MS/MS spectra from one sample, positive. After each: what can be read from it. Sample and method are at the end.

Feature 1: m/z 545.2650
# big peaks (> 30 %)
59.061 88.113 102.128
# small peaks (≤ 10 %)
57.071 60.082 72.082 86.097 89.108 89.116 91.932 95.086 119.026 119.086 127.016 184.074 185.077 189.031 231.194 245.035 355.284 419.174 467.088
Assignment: By mass alone: 102.128 C6H16N+, 88.113 C5H14N+, 59.061 C2H7N2+. tR 2.5 min.

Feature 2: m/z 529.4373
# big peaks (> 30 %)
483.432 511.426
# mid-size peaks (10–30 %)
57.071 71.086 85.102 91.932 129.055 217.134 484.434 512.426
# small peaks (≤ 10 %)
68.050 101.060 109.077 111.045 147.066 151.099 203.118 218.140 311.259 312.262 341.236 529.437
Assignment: Ion formula probably C33H57N2O3+. This ion alone may not settle the call. Confidence 0.68. tR 6.7 min.
Peak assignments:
  57.071 = C4H9+
  68.050 = C4H6N+
  71.086 = C5H11+
  85.102 = C6H13+
  101.060 = C5H9O2+
  109.077 = C6H9N2+
  111.045 = C6H7O2+
  129.055 = C6H9O3+
  203.118 = C12H15N2O+
  217.134 = C13H17N2O+
  311.259 = C19H35O3+
  483.432 = C32H55N2O+ loss of CH2O2
  511.426 = C33H55N2O2+ loss of H2O
  529.437 = precursor

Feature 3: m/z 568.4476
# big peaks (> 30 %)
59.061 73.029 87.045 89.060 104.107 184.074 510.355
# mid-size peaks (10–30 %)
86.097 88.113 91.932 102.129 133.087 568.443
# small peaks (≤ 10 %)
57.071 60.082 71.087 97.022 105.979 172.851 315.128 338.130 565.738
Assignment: By mass alone: 104.107 C5H14NO+, 102.129 C6H16N+, 89.060 C4H9O2+, 88.113 C5H14N+, 87.045 C4H7O2+, 86.097 C5H12N+, 73.029 C3H5O2+, 71.087 C5H11+, 60.082 C3H10N+, 59.061 C2H7N2+, 57.071 C4H9+. tR 4.5 min.

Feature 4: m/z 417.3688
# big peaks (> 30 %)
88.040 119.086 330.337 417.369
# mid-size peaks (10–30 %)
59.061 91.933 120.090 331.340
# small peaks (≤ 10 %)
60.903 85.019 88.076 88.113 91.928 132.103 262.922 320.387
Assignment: Candidate ion formulas, none certain: C23H49N2O4+ 0.67. Assuming C23H49N2O4+: fragment formulas: 330.337 C20H44NO2+, 132.103 C6H14NO2+, 119.086 C9H11+, 88.113 C5H14N+, 88.076 C4H10NO+, 88.040 C3H6NO2+, 59.061 C2H7N2+. tR 3.3 min.

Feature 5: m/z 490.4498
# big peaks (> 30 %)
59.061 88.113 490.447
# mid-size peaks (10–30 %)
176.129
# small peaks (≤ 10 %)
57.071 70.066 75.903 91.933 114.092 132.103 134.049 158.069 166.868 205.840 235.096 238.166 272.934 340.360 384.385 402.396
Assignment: By mass alone: 88.113 C5H14N+, 70.066 C4H8N+, 59.061 C2H7N2+, 57.071 C4H9+. tR 4.4 min.

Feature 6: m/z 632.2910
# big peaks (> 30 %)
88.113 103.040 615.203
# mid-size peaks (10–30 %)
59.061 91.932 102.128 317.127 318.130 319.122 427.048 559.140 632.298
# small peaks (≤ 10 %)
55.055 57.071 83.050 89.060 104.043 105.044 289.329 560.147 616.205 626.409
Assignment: By mass alone: 103.040 C4H7O3+, 102.128 C6H16N+, 88.113 C5H14N+, 59.061 C2H7N2+. tR 4.4 min.

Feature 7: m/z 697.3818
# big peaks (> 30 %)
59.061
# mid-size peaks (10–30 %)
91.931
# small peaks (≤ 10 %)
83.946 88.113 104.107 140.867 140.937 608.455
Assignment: By mass alone: 59.061 C2H7N2+. Candidate ion formulas, none certain: C32H53N6O11+ 0.22. tR 3.4 min.

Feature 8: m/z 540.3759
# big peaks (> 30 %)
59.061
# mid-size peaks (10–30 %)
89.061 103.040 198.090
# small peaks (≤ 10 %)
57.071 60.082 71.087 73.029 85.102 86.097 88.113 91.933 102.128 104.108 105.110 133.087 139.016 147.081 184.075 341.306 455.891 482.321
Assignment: By mass alone: 104.108 C5H14NO+, 103.040 C4H7O3+, 89.061 C4H9O2+, 88.113 C5H14N+, 86.097 C5H12N+, 73.029 C3H5O2+, 59.061 C2H7N2+. tR 5.1 min.

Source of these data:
Sample origin: Homo sapiens
Mass spectrometer: Q-Exactive
Preparation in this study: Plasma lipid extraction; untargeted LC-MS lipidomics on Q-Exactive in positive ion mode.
Method: positive mode LC-MS, Q-Exactive
Material: plasma
Clinical group: normal control
Data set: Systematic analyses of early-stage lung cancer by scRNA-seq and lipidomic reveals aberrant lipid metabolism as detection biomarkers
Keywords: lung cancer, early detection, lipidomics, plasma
